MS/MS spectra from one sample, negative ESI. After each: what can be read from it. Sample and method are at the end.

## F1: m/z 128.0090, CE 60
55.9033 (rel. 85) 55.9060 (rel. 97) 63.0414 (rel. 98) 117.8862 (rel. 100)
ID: Likely inorganic or metal-containing ion. (p = 0.65). It comes off at 368 s.

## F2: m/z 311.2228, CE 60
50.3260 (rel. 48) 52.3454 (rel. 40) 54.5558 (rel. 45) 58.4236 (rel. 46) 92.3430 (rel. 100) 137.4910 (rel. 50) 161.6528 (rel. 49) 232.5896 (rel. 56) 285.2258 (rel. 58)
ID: Ion formula probably C18H31O4-. A better scan would help confirm this. Some main peaks are unassigned, so the spectrum may be mixed. It comes off at 368 s.

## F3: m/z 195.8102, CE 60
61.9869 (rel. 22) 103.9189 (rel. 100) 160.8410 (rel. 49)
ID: Likely inorganic or metal-containing ion. A better scan would help confirm this. (p = 0.78) The spectrum may be mixed. It comes off at 370 s.

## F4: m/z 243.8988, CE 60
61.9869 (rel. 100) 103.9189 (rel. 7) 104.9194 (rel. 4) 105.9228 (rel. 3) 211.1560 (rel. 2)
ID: Likely inorganic or metal-containing ion. (p = 0.80). It comes off at 370 s.

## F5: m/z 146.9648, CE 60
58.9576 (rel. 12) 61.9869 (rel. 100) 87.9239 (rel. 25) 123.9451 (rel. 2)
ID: Likely inorganic or metal-containing ion. (p = 0.65) The spectrum may be mixed. It comes off at 372 s.

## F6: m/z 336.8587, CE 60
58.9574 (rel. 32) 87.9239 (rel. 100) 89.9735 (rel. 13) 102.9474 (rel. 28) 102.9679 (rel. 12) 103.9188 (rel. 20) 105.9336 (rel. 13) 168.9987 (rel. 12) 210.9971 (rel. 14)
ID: Likely inorganic or metal-containing ion. A better scan would help confirm this. (p = 0.78). It comes off at 374 s.

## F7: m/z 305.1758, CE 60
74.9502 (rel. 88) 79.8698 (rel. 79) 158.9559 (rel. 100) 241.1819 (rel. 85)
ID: Ion formula probably C18H25O4-. Some main peaks are unassigned, so the spectrum may be mixed. It comes off at 374 s.

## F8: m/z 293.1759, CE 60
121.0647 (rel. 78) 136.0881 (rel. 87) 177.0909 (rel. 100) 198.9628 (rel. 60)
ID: Ion formula probably C17H25O4-. It comes off at 374 s.

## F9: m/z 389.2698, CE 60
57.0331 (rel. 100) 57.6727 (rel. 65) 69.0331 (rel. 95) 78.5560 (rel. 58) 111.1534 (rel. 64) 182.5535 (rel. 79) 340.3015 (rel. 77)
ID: Ion formula probably C24H37O4-. Some main peaks are unassigned, so the spectrum may be mixed. It comes off at 377 s.

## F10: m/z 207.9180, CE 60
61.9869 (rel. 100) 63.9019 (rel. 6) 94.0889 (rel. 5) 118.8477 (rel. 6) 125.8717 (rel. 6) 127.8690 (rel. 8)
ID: Likely inorganic or metal-containing ion. A better scan would help confirm this. (p = 0.78). It comes off at 377 s.

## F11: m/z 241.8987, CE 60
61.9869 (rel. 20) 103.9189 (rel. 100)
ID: Likely inorganic or metal-containing ion. A better scan would help confirm this. (p = 0.78). It comes off at 377 s.

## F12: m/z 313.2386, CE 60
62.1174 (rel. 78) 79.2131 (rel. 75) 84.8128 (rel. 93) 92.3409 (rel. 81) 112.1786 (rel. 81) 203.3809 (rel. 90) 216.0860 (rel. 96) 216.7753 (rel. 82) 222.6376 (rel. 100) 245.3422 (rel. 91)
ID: Ion formula probably C18H33O4-. A better scan would help confirm this. Some main peaks are unassigned, so the spectrum may be mixed. It comes off at 381 s.

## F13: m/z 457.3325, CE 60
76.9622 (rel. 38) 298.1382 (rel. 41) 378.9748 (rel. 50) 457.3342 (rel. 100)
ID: Ion formula probably C29H45O4-. Some main peaks are unassigned, so the spectrum may be mixed. It comes off at 381 s.

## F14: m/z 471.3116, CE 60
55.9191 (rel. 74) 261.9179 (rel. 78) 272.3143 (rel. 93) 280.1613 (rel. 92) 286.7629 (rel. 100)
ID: Ion formula probably C29H43O5-. A better scan would help confirm this. Some main peaks are unassigned, so the spectrum may be mixed. It comes off at 383 s.

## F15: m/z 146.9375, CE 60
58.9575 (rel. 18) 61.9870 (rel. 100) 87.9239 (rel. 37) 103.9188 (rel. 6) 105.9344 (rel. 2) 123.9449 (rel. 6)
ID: Likely inorganic or metal-containing ion. (p = 0.80). It comes off at 385 s.

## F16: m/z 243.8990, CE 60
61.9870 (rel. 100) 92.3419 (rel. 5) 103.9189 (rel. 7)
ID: Likely inorganic or metal-containing ion. (p = 0.80). It comes off at 387 s.

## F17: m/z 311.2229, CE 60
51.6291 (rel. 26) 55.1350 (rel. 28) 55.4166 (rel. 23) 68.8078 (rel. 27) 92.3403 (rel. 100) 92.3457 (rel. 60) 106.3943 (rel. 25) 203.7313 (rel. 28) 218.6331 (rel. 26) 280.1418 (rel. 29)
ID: Ion formula probably C18H31O4-. A better scan would help confirm this. Some main peaks are unassigned, so the spectrum may be mixed. It comes off at 387 s.

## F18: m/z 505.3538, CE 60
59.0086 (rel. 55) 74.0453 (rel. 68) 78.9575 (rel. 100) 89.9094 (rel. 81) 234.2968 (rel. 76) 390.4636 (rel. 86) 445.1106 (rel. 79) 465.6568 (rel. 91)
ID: Ion formula probably C30H49O6-. A better scan would help confirm this. Some main peaks are unassigned, so the spectrum may be mixed. It comes off at 388 s.

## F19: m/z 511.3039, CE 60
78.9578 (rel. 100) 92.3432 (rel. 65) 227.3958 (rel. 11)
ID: Ion formula probably C24H48O9P-. A better scan would help confirm this. It comes off at 388 s.

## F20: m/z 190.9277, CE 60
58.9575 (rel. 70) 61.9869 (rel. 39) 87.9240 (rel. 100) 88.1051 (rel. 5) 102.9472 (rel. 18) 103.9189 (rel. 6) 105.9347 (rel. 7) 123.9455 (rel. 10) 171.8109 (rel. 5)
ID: Likely inorganic or metal-containing ion. (p = 0.80). It comes off at 389 s.

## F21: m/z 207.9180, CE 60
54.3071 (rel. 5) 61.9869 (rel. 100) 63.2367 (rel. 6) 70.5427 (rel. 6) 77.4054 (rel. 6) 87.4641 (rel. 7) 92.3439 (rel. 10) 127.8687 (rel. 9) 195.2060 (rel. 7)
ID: Likely inorganic or metal-containing ion. A better scan would help confirm this. (p = 0.78). It comes off at 390 s.

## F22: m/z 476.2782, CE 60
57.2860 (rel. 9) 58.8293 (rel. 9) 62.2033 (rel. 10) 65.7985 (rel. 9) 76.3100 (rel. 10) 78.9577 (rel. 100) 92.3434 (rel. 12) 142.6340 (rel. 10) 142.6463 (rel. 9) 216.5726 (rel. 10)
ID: Ion formula probably C23H43NO7P-. A better scan would help confirm this. It comes off at 392 s.

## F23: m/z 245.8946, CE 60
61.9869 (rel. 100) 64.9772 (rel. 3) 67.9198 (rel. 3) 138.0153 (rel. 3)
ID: Likely inorganic or metal-containing ion. (p = 0.65). It comes off at 392 s.

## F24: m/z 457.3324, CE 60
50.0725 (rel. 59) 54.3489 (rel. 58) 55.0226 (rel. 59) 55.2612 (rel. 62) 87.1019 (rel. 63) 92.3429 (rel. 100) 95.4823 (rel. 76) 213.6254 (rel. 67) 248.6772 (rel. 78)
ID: Ion formula probably C29H45O4-. A better scan would help confirm this. Some main peaks are unassigned, so the spectrum may be mixed. It comes off at 394 s.

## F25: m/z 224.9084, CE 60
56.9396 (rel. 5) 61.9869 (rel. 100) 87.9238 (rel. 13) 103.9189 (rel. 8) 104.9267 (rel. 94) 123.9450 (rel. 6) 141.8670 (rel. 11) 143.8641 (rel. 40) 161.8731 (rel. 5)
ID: Likely inorganic or metal-containing ion. (p = 0.80). It comes off at 394 s.

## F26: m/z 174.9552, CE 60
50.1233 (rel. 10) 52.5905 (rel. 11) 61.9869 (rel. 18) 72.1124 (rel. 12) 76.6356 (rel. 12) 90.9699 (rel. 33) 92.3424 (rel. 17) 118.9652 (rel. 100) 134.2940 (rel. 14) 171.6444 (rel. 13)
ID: Likely inorganic or metal-containing ion. (p = 0.80). It comes off at 396 s.

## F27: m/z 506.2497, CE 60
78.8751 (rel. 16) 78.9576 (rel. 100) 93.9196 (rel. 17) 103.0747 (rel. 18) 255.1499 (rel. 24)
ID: Ion formula probably C21H42NNaO9P-. This ion alone may not settle the call. It comes off at 398 s.

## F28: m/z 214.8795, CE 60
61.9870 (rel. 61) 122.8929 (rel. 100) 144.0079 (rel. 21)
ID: Likely inorganic or metal-containing ion. A better scan would help confirm this. (p = 0.74). It comes off at 398 s.

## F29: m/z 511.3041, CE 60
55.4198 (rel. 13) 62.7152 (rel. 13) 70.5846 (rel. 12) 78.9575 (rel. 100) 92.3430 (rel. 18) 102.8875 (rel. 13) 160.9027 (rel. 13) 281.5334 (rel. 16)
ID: Ion formula probably C24H48O9P-. Some main peaks are unassigned, so the spectrum may be mixed. It comes off at 400 s.

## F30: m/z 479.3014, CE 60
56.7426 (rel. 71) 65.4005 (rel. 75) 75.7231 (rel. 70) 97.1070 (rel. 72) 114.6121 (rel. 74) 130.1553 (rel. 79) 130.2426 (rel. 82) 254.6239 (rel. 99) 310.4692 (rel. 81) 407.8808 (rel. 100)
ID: Ion formula probably C27H43O7-. Some main peaks are unassigned, so the spectrum may be mixed. It comes off at 401 s.

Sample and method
Source: Rattus norvegicus
Instrument: Thermo Q Exactive Orbitrap
This injection: material: feces; treatment: normal saline (control); health: healthy control; chromatography: Reversed phase; ACQUITY UPLC HSS T3 (100 x 2.1mm, 1.8um); concentration: 0.90%
Study: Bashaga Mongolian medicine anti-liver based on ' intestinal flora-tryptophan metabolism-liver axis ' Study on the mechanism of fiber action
